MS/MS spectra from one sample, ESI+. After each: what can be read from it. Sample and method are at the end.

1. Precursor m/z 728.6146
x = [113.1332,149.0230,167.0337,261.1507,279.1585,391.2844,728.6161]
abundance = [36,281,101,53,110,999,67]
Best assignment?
Formula candidates: C46H82NO5+, score 0.22. tR 4.5 min.

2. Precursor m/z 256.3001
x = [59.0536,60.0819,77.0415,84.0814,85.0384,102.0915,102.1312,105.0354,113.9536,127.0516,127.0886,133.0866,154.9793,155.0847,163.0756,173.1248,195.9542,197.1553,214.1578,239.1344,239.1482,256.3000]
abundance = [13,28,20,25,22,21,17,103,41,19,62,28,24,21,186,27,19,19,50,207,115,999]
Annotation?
By mass alone: 60.0819 C3H10N+. tR 5.0 min.

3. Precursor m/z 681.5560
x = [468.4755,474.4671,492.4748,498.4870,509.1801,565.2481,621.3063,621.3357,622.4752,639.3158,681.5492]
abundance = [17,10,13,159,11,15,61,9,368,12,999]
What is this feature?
Formula candidates: C43H73N2O4+, score 0.08. tR 5.1 min.

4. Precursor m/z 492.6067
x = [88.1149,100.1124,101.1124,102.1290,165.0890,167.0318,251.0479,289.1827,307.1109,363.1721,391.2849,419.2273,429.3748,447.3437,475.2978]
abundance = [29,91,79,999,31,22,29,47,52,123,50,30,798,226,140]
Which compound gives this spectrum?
By mass alone: 102.1290 C6H16N+, 100.1124 C6H14N+. tR 5.4 min.

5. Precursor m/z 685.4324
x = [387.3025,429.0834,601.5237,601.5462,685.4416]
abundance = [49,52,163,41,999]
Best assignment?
Best ion formula, uncertain: C42H63NaO4P+. Another ion of the same compound would help confirm this. tR 7.6 min.

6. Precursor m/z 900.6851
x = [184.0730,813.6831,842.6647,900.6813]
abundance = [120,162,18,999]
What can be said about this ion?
Best ion formula, uncertain: C54H95NO7P+. tR 7.8 min.

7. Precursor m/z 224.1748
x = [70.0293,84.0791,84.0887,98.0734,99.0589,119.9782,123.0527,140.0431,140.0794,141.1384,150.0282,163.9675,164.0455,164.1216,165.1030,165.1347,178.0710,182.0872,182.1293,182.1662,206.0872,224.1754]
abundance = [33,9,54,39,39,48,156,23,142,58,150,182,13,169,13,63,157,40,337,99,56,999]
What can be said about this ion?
Neutral losses: C3H6 to 182.1293. By mass alone: 141.1384 C8H17N2+, 70.0293 C3H4NO+. tR 8.5 min.

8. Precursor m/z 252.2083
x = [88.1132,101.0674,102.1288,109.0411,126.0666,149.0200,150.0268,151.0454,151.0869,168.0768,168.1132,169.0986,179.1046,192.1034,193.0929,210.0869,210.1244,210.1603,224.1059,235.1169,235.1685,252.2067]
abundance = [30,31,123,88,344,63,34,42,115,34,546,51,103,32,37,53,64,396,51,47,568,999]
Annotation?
By mass alone: 102.1288 C6H16N+, 88.1132 C5H14N+. tR 8.5 min.

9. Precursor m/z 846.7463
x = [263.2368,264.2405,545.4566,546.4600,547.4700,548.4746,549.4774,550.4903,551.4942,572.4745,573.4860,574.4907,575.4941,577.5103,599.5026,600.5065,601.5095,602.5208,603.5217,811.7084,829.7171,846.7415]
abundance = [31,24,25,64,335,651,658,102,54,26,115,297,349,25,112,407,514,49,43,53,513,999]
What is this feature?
Best ion formula, uncertain: C53H98NO6+. What was isolated is the M+2 isotope of that ion. (p = 0.80). tR 9.9 min.

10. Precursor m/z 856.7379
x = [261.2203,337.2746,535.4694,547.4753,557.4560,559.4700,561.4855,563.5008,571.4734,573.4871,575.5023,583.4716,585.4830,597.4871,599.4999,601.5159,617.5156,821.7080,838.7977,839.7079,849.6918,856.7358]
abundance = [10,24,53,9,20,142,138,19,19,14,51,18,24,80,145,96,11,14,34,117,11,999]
label = ["C18H29O+","C21H37O3+","","C35H63O4+","C36H61O4+","C36H63O4+","C36H65O4+","C36H67O4+","C37H63O4+","C37H65O4+","C37H67O4+","C38H63O4+","","C39H65O4+","","","C39H69O5+","C54H93O5+ (loss of H2O + NH3)","","","","precursor"]
Best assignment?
Composition C54H98NO6+; not identified further. Likely class: Glycerolipids. (p = 1.00). tR 9.9 min.

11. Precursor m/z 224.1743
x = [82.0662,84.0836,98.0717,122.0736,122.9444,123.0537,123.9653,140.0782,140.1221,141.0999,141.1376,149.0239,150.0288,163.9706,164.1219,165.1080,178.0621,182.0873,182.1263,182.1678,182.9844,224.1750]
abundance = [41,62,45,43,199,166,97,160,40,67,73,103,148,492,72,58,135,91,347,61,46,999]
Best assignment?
Not annotated. tR 11.2 min.

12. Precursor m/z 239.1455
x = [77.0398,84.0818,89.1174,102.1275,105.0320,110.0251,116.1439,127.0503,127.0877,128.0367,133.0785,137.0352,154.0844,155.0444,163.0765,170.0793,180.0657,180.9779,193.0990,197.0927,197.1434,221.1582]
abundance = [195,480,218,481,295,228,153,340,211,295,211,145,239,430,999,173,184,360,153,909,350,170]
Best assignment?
By mass alone: 77.0398 C6H5+. tR 11.2 min.

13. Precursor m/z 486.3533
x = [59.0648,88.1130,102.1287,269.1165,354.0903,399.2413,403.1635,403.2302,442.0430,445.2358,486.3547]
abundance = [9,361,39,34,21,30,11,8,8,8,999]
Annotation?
By mass alone: 102.1287 C6H16N+, 88.1130 C5H14N+. tR 11.9 min.

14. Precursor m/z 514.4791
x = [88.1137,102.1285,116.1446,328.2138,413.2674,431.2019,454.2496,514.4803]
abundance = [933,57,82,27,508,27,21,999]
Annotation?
By mass alone: 116.1446 C7H18N+, 102.1285 C6H16N+. tR 12.2 min.

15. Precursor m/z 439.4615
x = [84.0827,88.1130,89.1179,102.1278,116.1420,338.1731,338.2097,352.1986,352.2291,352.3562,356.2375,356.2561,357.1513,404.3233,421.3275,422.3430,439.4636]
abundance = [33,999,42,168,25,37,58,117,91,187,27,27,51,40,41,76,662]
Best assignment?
By mass alone: 102.1278 C6H16N+, 88.1130 C5H14N+. Formula candidates: C28H59N2O+, score 0.20. tR 13.1 min.

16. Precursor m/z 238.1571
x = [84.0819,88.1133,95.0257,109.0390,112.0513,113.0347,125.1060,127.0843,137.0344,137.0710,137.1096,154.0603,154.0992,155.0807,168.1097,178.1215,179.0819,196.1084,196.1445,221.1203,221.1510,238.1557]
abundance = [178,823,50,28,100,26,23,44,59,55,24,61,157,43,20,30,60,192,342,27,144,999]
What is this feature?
By mass alone: 88.1133 C5H14N+, 84.0819 C5H10N+. Commonly read as 84.0819 (lysine or pipecolate immonium), though other structures fit. tR 13.6 min.

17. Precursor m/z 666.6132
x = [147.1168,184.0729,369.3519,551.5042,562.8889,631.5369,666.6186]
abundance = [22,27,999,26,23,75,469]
label = ["","","C27H45+","","","","precursor"]
Annotation?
Best ion formula, uncertain: C45H80NO2+. This scan alone may not settle the call. (p = 0.74). tR 14.9 min.

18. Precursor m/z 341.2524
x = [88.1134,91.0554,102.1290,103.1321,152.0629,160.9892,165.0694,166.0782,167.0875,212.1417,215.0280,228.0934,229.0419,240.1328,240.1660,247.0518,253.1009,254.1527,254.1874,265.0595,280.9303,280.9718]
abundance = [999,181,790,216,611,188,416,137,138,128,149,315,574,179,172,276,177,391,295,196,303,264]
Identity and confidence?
By mass alone: 102.1290 C6H16N+, 91.0554 C7H7+, 88.1134 C5H14N+. Commonly read as 91.0554 (benzyl or tropylium), though other structures fit. tR 15.2 min.

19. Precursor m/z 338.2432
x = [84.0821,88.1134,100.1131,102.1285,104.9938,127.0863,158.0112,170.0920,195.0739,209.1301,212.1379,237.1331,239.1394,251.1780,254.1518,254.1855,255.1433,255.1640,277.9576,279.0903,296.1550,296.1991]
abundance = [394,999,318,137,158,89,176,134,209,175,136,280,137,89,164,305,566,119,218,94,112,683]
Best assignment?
Neutral losses: C3H6 to 296.1991. By mass alone: 102.1285 C6H16N+, 100.1131 C6H14N+, 88.1134 C5H14N+, 84.0821 C5H10N+. Commonly read as 84.0821 (lysine or pipecolate immonium), though other structures fit. tR 15.8 min.

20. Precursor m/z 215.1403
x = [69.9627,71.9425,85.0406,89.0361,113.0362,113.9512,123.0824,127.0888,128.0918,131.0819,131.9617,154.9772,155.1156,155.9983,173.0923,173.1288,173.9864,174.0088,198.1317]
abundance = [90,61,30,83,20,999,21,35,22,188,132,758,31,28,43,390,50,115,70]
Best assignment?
Best ion formula, uncertain: C10H19N2O3+. Another ion of the same compound would help confirm this. Some main peaks are unassigned, so the spectrum may be mixed. tR 17.3 min.

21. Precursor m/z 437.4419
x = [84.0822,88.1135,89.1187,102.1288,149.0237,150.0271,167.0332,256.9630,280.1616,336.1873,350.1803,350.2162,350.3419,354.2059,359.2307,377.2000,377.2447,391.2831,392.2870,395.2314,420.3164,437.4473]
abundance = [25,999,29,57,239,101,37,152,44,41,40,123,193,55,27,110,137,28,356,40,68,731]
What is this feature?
By mass alone: 102.1288 C6H16N+, 88.1135 C5H14N+. tR 17.7 min.

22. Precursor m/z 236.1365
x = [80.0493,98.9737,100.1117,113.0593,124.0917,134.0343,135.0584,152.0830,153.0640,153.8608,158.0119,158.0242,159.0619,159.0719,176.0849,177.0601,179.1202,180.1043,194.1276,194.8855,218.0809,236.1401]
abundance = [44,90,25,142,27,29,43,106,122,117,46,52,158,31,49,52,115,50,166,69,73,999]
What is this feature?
Neutral losses: C2H2O to 194.1276. By mass alone: 100.1117 C6H14N+, 80.0493 C5H6N+. tR 17.9 min.

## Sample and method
Organism or sample type: Homo sapiens
Treatment: rest
Method: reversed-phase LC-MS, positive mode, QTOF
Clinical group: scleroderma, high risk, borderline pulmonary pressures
Material: plasma
Dataset: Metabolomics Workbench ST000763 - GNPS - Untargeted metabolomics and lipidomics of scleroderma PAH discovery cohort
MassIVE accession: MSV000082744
